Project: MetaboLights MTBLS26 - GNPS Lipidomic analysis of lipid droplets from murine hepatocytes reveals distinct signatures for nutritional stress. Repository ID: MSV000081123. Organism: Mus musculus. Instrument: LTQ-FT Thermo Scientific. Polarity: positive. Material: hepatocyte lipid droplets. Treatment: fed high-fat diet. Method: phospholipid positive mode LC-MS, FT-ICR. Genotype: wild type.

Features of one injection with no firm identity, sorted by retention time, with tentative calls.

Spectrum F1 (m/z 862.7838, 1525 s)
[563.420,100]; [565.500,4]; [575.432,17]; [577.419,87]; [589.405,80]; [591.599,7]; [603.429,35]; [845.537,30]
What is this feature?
Best ion formula, uncertain: C54H104NO6+. This scan alone may not settle the call. Much of the strong signal is not assigned to this ion.

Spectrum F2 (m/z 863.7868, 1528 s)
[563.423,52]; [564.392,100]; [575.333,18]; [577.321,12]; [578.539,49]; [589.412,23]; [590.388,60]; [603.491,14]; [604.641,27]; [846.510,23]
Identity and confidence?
Best ion formula, uncertain: C54H104NO6+. What was isolated is the M+1 isotope of that ion.

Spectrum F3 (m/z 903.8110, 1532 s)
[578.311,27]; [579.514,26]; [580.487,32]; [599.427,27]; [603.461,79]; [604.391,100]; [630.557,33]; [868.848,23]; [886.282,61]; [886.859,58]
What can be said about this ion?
Best ion formula, uncertain: C57H108NO6+. What was isolated is the M+1 isotope of that ion.

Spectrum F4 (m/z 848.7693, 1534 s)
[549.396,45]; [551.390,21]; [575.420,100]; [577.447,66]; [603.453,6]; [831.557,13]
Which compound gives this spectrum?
Composition C53H102NO6+; not identified further. This scan alone may not settle the call. Much of the strong signal is not assigned to this ion.

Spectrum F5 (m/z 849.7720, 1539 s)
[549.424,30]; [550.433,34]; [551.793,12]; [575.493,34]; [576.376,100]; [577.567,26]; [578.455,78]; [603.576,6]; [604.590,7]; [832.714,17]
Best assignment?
Best ion formula, uncertain: C53H102NO6+. What was isolated is the M+1 isotope of that ion.

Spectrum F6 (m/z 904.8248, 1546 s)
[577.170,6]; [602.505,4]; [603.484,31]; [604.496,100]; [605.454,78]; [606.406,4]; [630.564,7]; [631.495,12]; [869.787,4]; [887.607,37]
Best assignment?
Best ion formula, uncertain: C57H110NO6+. This scan alone may not settle the call. Much of the strong signal is not assigned to this ion.

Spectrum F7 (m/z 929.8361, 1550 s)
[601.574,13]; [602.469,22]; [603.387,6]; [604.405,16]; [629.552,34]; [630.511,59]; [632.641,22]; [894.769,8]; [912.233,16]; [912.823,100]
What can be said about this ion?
Best ion formula, uncertain: C59H110NO6+. What was isolated is the M+1 isotope of that ion. Estimated probability 0.70.

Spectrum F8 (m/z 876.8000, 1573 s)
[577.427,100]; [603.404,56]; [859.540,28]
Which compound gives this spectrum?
Best ion formula, uncertain: C55H106NO6+. Much of the strong signal is not assigned to this ion.

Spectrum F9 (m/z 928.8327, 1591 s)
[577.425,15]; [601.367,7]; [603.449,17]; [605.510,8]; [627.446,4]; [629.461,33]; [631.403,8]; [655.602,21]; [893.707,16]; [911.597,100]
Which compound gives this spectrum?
Best ion formula, uncertain: C59H110NO6+. Much of the strong signal is not assigned to this ion.

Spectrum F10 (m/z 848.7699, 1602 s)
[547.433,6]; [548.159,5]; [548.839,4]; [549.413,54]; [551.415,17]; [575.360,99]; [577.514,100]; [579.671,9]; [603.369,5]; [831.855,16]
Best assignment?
Best ion formula, uncertain: C53H102NO6+.

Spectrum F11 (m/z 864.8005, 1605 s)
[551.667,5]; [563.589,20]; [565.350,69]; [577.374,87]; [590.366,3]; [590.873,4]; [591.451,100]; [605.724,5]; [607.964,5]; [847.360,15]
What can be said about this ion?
Composition C54H106NO6+; not identified further. This scan alone may not settle the call. Much of the strong signal is not assigned to this ion.

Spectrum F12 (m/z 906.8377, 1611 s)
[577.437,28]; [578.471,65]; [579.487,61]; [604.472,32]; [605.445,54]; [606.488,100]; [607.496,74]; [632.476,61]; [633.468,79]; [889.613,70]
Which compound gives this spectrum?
Best ion formula, uncertain: C57H110NO6+. What was isolated is the M+2 isotope of that ion.

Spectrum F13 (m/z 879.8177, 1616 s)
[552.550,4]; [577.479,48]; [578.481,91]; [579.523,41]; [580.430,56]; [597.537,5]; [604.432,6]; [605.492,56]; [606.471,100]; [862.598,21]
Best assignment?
Best ion formula, uncertain: C55H108NO6+. What was isolated is the M+1 isotope of that ion.

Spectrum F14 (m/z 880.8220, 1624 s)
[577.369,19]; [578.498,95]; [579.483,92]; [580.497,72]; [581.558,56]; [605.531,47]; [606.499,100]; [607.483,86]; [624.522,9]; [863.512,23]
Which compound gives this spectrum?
Best ion formula, uncertain: C55H108NO6+. What was isolated is the M+2 isotope of that ion.

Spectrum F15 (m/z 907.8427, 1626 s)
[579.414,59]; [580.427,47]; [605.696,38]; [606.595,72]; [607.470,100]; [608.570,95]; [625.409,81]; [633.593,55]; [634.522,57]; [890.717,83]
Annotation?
Best ion formula, uncertain: C57H112NO6+. What was isolated is the M+1 isotope of that ion.
